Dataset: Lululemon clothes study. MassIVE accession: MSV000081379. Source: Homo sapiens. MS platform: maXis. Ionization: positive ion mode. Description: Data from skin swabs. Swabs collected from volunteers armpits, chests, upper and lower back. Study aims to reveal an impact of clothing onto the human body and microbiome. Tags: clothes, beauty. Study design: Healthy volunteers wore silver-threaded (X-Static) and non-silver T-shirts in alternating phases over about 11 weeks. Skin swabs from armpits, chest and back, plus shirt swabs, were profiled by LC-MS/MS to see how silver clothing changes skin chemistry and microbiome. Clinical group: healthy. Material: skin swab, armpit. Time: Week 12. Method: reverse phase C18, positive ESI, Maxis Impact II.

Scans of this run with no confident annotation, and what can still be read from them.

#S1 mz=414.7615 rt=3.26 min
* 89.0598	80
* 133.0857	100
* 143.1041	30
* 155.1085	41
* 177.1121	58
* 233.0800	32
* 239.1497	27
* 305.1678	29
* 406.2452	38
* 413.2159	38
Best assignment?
Fragments with one fitting formula: 155.1085 C9H15O2+, 89.0598 C4H9O2+. Possible markers: 89.0598 (polyethylene glycol unit).

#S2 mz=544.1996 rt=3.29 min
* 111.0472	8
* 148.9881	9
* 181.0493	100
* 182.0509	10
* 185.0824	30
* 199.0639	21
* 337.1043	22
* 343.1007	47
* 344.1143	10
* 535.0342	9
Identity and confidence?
Ion formula probably C24H34NO13+. Estimated probability 0.66.
Fragment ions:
  m/z 181.0493 C9H9O4+
  m/z 185.0824 C9H13O4+
  m/z 343.1007 C15H19O9+

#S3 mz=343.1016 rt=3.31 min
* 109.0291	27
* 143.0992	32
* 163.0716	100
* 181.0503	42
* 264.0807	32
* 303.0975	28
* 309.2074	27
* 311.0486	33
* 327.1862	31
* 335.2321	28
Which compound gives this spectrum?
Ion formula probably C15H19O9+. This spectrum alone may not be enough to confirm it. Much of the strong signal is not assigned to this ion.

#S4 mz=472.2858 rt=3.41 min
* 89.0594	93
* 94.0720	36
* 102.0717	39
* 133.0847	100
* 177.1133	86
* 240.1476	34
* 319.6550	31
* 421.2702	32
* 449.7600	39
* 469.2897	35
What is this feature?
Fragments with one fitting formula: 89.0594 C4H9O2+. Possible markers: 89.0594 (polyethylene glycol unit).

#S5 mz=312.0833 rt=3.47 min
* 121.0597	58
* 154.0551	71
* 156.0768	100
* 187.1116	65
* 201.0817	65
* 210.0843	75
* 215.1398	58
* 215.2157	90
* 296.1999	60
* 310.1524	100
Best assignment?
Ion formula probably C12H15N4O4S+. The selected precursor is its M+1 isotope peak.

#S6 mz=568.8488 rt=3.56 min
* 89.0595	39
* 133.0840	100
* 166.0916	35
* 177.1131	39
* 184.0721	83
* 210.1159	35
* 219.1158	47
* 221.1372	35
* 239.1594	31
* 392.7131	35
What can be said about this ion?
Fragments with one fitting formula: 89.0595 C4H9O2+. Possible markers: 89.0595 (polyethylene glycol unit).

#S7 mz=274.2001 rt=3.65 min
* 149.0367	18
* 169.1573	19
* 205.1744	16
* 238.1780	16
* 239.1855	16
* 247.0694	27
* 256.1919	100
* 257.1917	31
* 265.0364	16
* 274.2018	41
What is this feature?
Ion formula probably C14H28NO4+.

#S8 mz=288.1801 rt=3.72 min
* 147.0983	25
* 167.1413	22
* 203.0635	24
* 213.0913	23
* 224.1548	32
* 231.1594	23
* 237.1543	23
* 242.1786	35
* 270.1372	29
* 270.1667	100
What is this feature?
Not annotated.
